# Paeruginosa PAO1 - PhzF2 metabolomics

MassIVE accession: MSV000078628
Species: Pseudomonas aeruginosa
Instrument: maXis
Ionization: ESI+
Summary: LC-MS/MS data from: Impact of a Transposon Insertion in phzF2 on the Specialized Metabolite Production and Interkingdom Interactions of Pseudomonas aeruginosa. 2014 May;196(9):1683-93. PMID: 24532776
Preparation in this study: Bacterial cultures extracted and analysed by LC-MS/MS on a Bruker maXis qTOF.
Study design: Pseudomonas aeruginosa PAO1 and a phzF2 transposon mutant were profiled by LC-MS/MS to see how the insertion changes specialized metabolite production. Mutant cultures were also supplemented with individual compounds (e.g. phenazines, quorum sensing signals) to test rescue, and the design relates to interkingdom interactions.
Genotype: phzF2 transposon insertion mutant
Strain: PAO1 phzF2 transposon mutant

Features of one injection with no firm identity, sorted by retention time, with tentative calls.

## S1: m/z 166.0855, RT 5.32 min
103.054 100% [C8H7+ (CH5NO2 lost)]; 120.081 82% [C8H10N+ (CH2O2 lost)]; 104.059 15%; 121.084 8%; 93.071 6% [C7H9+ (C2H3NO2 lost)]
119.073 5%; 107.047 4%; 118.065 4% [C8H8N+ (CH4O2 lost)]; 91.055 4%; 92.059 3%
102.051 3%; 130.067 3%
Call: [M+H]+ of C9H11NO2; best candidate, uncertain: Phenylalanine, NC(Cc1ccccc1)C(=O)O.
Ranked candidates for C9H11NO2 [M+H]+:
  Phenylalanine, NC(Cc1ccccc1)C(=O)O 0.50
  not listed 0.50

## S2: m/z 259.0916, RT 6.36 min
130.050 100% [C5H8NO3+]; 132.103 20%; 140.003 10%; 131.054 10%; 176.029 8%
155.969 7%; 174.968 7%; 130.090 7%; 149.084 7%; 133.106 6%
134.098 6% [C9H12N+]; 151.999 6%; 152.026 6%; 102.059 6%; 122.095 6% [C8H12N+]
180.011 6%; 97.063 5% [C6H9O+]; 107.062 5%; 143.005 5%
Call: Ion formula probably C10H15N2O6+. This scan alone may not settle the call.

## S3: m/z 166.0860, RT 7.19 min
103.055 100% [C8H7+ (CH5NO2 lost)]; 120.081 85% [C8H10N+ (CH2O2 lost)]; 104.057 17%; 121.085 9%; 119.073 7%
118.064 6% [C8H8N+ (CH4O2 lost)]; 91.055 5% [C7H7+ (C2H5NO2 lost)]; 93.071 5% [C7H9+ (C2H3NO2 lost)]
Call: [M+H]+ of C9H11NO2; best candidate, uncertain: Phenylalanine, NC(Cc1ccccc1)C(=O)O.
Ranked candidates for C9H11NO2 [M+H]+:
  Phenylalanine, NC(Cc1ccccc1)C(=O)O 0.50
  not listed 0.50

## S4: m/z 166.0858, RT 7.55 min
103.054 100% [C8H7+ (CH5NO2 lost)]; 120.082 68% [C8H10N+ (CH2O2 lost)]; 104.058 18%; 121.084 12%; 118.066 6% [C8H8N+ (CH4O2 lost)]
91.056 5%; 119.073 4%; 93.071 4% [C7H9+ (C2H3NO2 lost)]; 102.045 3%
Call: [M+H]+ of C9H11NO2; best candidate, uncertain: Phenylalanine, NC(Cc1ccccc1)C(=O)O.
Ranked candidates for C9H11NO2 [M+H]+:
  Phenylalanine, NC(Cc1ccccc1)C(=O)O 0.50
  not listed 0.50

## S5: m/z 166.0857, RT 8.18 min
103.055 100% [C8H7+ (CH5NO2 lost)]; 120.081 68% [C8H10N+ (CH2O2 lost)]; 104.058 11%; 121.087 5%; 91.054 5% [C7H7+ (C2H5NO2 lost)]
118.066 5% [C8H8N+ (CH4O2 lost)]; 119.074 4%; 92.056 4%; 119.049 4%; 102.046 4%
93.072 3%
Call: [M+H]+ of C9H11NO2; best candidate, uncertain: Phenylalanine, NC(Cc1ccccc1)C(=O)O.
Ranked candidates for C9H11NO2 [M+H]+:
  Phenylalanine, NC(Cc1ccccc1)C(=O)O 0.50
  not listed 0.50

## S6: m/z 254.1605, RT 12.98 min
195.112 100% [C10H15N2O2+ (CH5N3 lost)]; 167.120 57%; 125.071 36% [C6H9N2O+]; 98.060 16% [C5H8NO+]; 122.097 11% [C8H12N+]
154.070 9%; 126.075 6%; 196.120 5% [C8H14N5O+ (C3H6O lost)]; 119.050 5% [C8H7O+]; 194.129 5% [C10H16N3O+ (CH4N2O lost)]
112.023 5%; 200.164 5%; 110.068 4%; 153.059 4%; 108.046 4%
112.086 4%; 122.060 4%; 169.933 4%; 194.104 4%; 97.990 4%
193.865 4%; 100.078 4%; 117.105 4%; 92.054 3%; 97.077 3%
116.066 3%; 130.087 3%; 110.037 3%; 120.083 3%; 148.114 3%
162.089 3%; 174.061 3%; 220.115 3%
Call: Tentatively Verpacamide A, NC(N)=NCCCC1NC(=O)C2CCCN2C1=O or a related isomer (C11H19N5O2, [M+H]+). Class: Carboxylic acids and derivatives.
Ranked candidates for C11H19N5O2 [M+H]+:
  Verpacamide A, NC(N)=NCCCC1NC(=O)C2CCCN2C1=O 0.41
  not listed 0.59

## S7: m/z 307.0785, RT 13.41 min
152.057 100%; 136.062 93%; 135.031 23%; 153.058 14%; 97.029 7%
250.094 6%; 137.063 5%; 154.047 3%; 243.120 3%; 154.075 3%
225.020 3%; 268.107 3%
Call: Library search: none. Tentative formulas, best first: C14H15N2O4S+, score 0.10.

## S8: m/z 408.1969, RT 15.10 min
229.120 100% [C10H17N2O4+]; 212.092 98% [C10H14NO4+]; 166.087 87% [C9H12NO2+]; 141.104 40% [C7H13N2O+]; 183.113 34% [C9H15N2O2+]
187.108 29% [C8H15N2O3+]; 200.140 24% [C9H18N3O2+]; 213.098 19%; 110.024 18% [C5H4NO2+]; 211.104 18%
267.130 16%; 98.025 16% [C4H4NO2+]; 132.101 15% [C6H14NO2+]; 212.133 15%; 223.076 15% [C15H11O2+]
225.123 15% [C11H17N2O3+]; 231.098 15% [C9H15N2O5+]; 245.117 15% [C15H17O3+]; 126.060 15%; 129.067 14% [C5H9N2O2+]
182.077 14% [C4H12N3O5+]; 155.116 14% [C8H15N2O+]; 165.069 13% [C13H9+]; 258.134 13% [C12H20NO5+]; 271.130 13% [C12H19N2O5+]
129.103 12% [C6H13N2O+]; 265.115 12%; 195.114 12% [C10H15N2O2+]; 307.185 12% [C13H27N2O6+]; 272.135 12% [C9H22NO8+]
102.057 11% [C4H8NO2+]; 241.081 11%; 127.043 10%; 192.101 10% [C11H14NO2+]; 115.050 10% [C4H7N2O2+]
228.135 10% [C10H18N3O3+]
Call: Ion formula probably C16H30N3O9+. This scan alone may not settle the call.
